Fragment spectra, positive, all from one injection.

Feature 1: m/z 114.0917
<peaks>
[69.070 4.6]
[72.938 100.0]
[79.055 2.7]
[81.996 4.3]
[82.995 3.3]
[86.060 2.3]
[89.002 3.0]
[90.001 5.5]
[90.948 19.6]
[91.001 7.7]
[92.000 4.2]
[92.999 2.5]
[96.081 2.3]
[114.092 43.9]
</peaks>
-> Tentative composition C6H12NO+. Some main peaks are unassigned, so the spectrum may be mixed. Observed at 159 s.

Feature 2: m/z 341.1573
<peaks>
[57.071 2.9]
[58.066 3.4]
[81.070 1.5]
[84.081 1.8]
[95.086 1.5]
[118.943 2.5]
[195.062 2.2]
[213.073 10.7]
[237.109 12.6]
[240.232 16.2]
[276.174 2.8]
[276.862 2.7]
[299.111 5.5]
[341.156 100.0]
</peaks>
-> Losses from the precursor: C3H6 to 299.111. By mass alone: 95.086 C7H11+, 84.081 C5H10N+, 81.070 C6H9+, 58.066 C3H8N+, 57.071 C4H9+. Observed at 162 s.

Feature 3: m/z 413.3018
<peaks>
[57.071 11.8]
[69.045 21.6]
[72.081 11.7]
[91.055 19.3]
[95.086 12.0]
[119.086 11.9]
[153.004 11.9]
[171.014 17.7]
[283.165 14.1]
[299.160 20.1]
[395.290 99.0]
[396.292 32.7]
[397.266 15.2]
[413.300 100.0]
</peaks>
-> By mass alone: 119.086 C9H11+, 95.086 C7H11+, 91.055 C7H7+, 72.081 C4H10N+, 69.045 C3H5N2+, 57.071 C4H9+. Often a marker: 91.055 (benzyl or tropylium); isomers are possible. Observed at 173 s.

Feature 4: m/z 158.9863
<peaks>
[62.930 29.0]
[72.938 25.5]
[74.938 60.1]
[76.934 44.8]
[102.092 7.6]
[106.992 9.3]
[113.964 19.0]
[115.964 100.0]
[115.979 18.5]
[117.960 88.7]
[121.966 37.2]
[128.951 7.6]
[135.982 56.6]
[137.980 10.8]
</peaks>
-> Likely inorganic or metal-containing ion. Confidence 0.80. Observed at 166 s.

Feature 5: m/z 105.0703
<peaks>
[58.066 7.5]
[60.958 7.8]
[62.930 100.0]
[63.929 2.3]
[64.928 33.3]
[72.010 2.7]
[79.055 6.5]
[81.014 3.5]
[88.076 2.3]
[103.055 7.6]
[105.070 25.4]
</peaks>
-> Composition C8H9+; not identified further. Possibly formed in the source. Some main peaks are unassigned, so the spectrum may be mixed. Observed at 156 s.

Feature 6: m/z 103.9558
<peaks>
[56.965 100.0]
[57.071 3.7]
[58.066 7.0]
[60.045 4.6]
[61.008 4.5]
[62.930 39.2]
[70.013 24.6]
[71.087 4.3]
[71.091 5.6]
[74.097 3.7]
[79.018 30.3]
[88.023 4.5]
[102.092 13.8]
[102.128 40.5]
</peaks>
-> Unassigned. Observed at 165 s.

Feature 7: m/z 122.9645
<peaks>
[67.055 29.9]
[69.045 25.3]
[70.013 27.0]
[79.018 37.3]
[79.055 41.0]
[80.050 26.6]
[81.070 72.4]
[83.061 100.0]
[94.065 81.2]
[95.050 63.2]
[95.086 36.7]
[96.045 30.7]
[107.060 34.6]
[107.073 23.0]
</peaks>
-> Unknown. Observed at 176 s.

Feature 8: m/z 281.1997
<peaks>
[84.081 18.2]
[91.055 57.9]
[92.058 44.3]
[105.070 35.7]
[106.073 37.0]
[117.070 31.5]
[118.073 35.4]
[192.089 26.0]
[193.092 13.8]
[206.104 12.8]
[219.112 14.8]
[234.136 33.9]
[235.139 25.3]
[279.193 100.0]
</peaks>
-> By mass alone: 117.070 C9H9+, 105.070 C8H9+, 91.055 C7H7+, 84.081 C5H10N+. Often a marker: 91.055 (benzyl or tropylium), 84.081 (lysine or pipecolate immonium); isomers are possible. Observed at 155 s.

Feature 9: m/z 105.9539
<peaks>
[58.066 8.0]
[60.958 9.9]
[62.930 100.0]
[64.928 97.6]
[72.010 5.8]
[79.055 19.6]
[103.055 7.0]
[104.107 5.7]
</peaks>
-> No confident match or formula. Observed at 155 s.

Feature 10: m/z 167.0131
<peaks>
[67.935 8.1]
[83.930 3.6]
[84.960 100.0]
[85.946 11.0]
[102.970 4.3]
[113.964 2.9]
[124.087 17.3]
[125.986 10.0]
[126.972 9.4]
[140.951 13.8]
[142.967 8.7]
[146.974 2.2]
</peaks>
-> Likely inorganic or metal-containing ion. A better scan would help confirm this. Confidence 0.78. Observed at 175 s.

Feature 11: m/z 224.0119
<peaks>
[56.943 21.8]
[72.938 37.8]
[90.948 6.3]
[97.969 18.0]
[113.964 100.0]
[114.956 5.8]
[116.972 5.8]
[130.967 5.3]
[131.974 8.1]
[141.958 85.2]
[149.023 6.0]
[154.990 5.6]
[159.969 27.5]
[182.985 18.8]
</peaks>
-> Likely inorganic or metal-containing ion. Confidence 0.80. Observed at 169 s.

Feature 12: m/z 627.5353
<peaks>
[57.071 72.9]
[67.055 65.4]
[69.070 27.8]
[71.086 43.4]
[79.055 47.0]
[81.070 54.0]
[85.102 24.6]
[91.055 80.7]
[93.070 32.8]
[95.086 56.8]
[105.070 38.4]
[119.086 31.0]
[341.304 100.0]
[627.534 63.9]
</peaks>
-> Tentative composition C41H71O4+. Confidence 0.51. Observed at 172 s.
Peaks: 627.534 C41H71O4+ precursor | 341.304 C21H41O3+ | 119.086 C9H11+ | 105.070 C8H9+ | 95.086 C7H11+ | 93.070 C7H9+ | 91.055 C7H7+ | 85.102 C6H13+ | 81.070 C6H9+ | 79.055 C6H7+ | 71.086 C5H11+ | 69.070 C5H9+ | 67.055 C5H7+ | 57.071 C4H9+

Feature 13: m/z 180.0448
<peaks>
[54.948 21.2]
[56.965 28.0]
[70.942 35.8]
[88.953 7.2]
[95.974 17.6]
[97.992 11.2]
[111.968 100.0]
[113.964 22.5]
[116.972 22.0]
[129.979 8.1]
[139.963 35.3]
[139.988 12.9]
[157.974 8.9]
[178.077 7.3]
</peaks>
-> Likely inorganic or metal-containing ion. Confidence 0.80. Observed at 162 s.

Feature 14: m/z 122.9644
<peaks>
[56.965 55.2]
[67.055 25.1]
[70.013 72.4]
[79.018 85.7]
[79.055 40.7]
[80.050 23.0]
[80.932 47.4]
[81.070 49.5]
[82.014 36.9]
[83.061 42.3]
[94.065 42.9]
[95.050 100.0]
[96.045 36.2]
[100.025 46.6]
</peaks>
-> No confident match or formula. Observed at 155 s.

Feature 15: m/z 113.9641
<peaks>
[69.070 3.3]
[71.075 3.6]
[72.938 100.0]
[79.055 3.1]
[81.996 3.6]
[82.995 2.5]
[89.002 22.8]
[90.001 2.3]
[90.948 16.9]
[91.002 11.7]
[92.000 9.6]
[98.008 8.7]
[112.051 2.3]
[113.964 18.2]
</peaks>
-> Likely inorganic or metal-containing ion. A better scan would help confirm this. Confidence 0.78. Observed at 163 s.

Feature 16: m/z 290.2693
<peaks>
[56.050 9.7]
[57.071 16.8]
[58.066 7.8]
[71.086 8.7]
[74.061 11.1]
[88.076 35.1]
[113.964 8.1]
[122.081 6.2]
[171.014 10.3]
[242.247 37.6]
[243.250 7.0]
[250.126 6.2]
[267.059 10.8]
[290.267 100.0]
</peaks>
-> Candidate ion formulas, none certain: C16H36NO3+ 0.88. Under C16H36NO3+: fragment formulas: 242.247 C15H32NO+, 122.081 C4H12NO3+, 88.076 C4H10NO+, 74.061 C3H8NO+, 71.086 C5H11+, 58.066 C3H8N+, 57.071 C4H9+, 56.050 C3H6N+. Observed at 168 s.

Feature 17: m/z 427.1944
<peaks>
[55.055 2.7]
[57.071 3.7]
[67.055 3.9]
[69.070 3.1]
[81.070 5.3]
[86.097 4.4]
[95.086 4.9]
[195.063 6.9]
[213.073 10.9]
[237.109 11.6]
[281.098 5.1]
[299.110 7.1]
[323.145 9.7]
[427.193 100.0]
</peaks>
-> By mass alone: 95.086 C7H11+, 86.097 C5H12N+, 81.070 C6H9+, 69.070 C5H9+, 67.055 C5H7+, 57.071 C4H9+, 55.055 C4H7+. Observed at 167 s.

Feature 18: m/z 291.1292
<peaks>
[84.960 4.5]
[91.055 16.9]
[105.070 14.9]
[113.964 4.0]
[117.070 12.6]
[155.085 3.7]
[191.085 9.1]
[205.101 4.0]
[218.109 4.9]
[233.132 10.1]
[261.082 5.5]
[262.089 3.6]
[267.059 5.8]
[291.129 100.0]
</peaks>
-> By mass alone: 91.055 C7H7+. Often a marker: 91.055 (benzyl or tropylium); isomers are possible. Observed at 160 s.

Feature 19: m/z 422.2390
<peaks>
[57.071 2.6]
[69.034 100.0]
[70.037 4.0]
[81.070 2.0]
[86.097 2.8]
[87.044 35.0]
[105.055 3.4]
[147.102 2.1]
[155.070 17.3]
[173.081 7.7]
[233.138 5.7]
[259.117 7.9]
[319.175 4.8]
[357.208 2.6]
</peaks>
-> Tentative composition C19H36NO9+. This ion alone may not settle the call. Confidence 0.90. Observed at 167 s.
Peaks: 319.175 C15H27O7+ | 259.117 C12H19O6+ | 173.081 C8H13O4+ | 155.070 C8H11O3+ | 87.044 C4H7O2+ | 69.034 C4H5O+

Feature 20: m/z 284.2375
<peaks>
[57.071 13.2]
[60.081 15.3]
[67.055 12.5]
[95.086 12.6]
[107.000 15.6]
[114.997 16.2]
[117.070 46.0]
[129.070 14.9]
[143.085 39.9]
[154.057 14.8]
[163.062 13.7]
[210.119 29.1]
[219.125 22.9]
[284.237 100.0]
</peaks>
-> Tentative composition C20H30N+. Confidence 0.80. Observed at 170 s.
Peaks: 284.237 C20H30N+ precursor | 143.085 C11H11+ | 129.070 C10H9+ | 117.070 C9H9+ | 95.086 C7H11+ | 67.055 C5H7+ | 60.081 C3H10N+ | 57.071 C4H9+

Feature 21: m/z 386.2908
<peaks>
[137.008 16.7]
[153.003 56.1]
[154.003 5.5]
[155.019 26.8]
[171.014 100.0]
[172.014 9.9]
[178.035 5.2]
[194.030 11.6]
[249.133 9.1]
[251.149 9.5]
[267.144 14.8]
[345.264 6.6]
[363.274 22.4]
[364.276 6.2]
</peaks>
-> Composition C21H40NO5+; not identified further. A better scan would help confirm this. Some main peaks are unassigned, so the spectrum may be mixed. Observed at 171 s.

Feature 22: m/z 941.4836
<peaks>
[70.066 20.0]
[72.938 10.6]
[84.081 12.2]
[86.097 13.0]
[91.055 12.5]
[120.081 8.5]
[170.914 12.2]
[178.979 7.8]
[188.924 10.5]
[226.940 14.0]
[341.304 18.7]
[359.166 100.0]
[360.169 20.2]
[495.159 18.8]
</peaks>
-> By mass alone: 120.081 C8H10N+, 91.055 C7H7+, 86.097 C5H12N+, 84.081 C5H10N+, 70.066 C4H8N+. Often a marker: 70.066 (proline immonium); isomers are possible. Observed at 162 s.

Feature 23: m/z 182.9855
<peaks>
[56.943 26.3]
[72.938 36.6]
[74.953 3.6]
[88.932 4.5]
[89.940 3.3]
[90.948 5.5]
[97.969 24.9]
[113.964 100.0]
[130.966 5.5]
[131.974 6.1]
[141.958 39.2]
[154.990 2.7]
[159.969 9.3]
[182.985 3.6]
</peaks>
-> Likely inorganic or metal-containing ion. Confidence 0.80. Observed at 159 s.

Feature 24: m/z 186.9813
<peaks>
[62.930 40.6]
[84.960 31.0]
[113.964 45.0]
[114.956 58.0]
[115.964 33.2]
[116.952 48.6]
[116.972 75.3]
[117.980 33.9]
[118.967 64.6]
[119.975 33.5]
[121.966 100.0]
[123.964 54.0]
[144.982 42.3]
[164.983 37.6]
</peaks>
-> Likely inorganic or metal-containing ion. Confidence 0.80. Observed at 172 s.

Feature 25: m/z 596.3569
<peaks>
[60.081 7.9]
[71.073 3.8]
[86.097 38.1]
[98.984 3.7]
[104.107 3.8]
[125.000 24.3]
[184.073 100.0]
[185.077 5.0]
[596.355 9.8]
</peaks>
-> Probably PC 20:1;O2, C28H54NO10P, as [M+H]+. Confidence 0.78. Observed at 177 s.
Peaks: 596.355 C28H55NO10P+ precursor | 184.073 C5H15NO4P+ | 125.000 C2H6O4P+ | 86.097 C5H12N+ | 60.081 C3H10N+

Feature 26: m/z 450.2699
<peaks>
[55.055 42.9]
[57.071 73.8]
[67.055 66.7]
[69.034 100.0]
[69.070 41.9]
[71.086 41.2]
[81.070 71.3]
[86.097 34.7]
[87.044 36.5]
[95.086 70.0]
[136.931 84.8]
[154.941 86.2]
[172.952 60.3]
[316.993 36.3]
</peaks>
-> By mass alone: 95.086 C7H11+, 87.044 C4H7O2+, 86.097 C5H12N+, 81.070 C6H9+, 71.086 C5H11+, 69.070 C5H9+, 69.034 C4H5O+, 67.055 C5H7+, 57.071 C4H9+, 55.055 C4H7+. Observed at 167 s.

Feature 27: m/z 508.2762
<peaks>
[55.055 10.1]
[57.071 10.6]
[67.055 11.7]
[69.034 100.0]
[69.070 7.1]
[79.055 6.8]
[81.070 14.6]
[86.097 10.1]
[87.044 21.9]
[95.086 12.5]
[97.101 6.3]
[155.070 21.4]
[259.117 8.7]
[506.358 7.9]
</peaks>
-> Tentative composition C23H42NO11+. This spectrum alone may not be enough to confirm it. Confidence 0.69. Observed at 172 s.
Peaks: 259.117 C12H19O6+ | 155.070 C8H11O3+ | 97.101 C7H13+ | 95.086 C7H11+ | 87.044 C4H7O2+ | 81.070 C6H9+ | 79.055 C6H7+ | 69.070 C5H9+ | 69.034 C4H5O+ | 67.055 C5H7+ | 57.071 C4H9+ | 55.055 C4H7+

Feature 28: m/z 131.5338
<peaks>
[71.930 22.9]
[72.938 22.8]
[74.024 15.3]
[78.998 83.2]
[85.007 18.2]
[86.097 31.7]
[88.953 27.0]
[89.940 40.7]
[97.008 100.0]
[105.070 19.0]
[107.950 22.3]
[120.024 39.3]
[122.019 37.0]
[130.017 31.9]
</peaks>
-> No confident match or formula. Observed at 157 s.

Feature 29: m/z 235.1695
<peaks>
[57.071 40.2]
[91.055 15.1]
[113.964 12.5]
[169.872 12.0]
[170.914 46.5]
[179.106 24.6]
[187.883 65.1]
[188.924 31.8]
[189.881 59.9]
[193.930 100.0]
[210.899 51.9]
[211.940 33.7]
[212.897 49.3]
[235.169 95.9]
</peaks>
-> Ion C15H23O2+, likely [M+H]+ of C15H22O2; structure open. Some main peaks are unassigned, so the spectrum may be mixed. Observed at 165 s.

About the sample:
MS platform: Q Exactive Plus
Method: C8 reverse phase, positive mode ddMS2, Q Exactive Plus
Run type: standard
Project: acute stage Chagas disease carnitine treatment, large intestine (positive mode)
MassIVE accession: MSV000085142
